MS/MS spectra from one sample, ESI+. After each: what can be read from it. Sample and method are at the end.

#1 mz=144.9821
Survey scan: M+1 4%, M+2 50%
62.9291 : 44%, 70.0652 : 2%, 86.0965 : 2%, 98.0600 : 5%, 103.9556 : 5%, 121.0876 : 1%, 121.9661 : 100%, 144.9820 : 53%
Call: Reads as inorganic or metal-containing ion. It comes off at 27.4 min. CE 25.

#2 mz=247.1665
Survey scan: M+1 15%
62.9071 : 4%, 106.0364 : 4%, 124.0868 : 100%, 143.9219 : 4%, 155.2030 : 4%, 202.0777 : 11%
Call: The ion at 124.0868 would be the monomer if this is a proton-bound dimer. Fragments with one fitting formula: 124.0868 C6H10N3+. Tentative formulas, best first: C12H19N6+ 0.18. It comes off at 27.4 min. CE 25.

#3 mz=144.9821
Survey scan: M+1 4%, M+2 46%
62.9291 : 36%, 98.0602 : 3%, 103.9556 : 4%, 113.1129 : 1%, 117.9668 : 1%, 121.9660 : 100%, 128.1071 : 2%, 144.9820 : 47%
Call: Reads as inorganic or metal-containing ion. It comes off at 27.7 min. CE 25.

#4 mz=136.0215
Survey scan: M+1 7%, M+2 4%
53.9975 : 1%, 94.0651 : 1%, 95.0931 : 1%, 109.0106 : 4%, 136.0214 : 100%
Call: Losses from the precursor: HCN to 109.0106. Tentative composition C7H6NS+. It comes off at 27.7 min. CE 25.

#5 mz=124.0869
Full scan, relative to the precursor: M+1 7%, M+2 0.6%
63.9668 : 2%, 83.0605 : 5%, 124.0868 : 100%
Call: The ion is C6H10N3+. This scan alone may not settle the call. It comes off at 27.9 min. CE 25.

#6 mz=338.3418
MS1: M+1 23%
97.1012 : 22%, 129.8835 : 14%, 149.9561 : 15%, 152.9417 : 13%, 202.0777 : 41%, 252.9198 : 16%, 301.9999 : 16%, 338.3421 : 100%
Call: The ion is C22H44NO+. This scan alone may not settle the call. It comes off at 28.0 min. CE 25.

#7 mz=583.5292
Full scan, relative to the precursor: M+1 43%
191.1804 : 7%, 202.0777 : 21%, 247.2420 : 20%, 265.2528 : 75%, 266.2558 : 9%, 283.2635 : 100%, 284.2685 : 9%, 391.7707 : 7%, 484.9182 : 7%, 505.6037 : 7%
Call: Ion C36H71O5+, likely [M+H]+ of C36H70O5; structure open. Class: Fatty Acyls. It comes off at 28.2 min. CE 25.
Possible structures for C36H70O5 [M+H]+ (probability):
- 0.16 12-(12-hydroxyoctadecanoyloxy)octadecanoic acid, CCCCCCC(O)CCCCCCCCCCC(=O)OC(CCCCCC)CCCCCCCCCCC(=O)O
- 0.10 12-(7-hydroxyoctadecanoyloxy)octadecanoic acid, CCCCCCCCCCCC(O)CCCCCC(=O)OC(CCCCCC)CCCCCCCCCCC(=O)O
- 0.74 something else

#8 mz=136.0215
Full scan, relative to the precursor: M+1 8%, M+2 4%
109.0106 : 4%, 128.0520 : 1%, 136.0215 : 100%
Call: Losses from the precursor: HCN to 109.0106. The ion is C7H6NS+. This scan alone may not settle the call. It comes off at 28.2 min. CE 25.

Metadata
Species: Homo sapiens
Acquired on: Thermo Fisher Scientific Orbitrap Fusion
Material: infant stool
Extract: methanol
Clinical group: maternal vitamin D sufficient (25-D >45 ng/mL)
Sample: vitamin d status: High; chromatography: Reversed phase; Phenomenex Luna C18 (100 mm x 1 mm, 3-micron, 100 angstrom Pore); sample source: Infant Stool MS Ionization
Project: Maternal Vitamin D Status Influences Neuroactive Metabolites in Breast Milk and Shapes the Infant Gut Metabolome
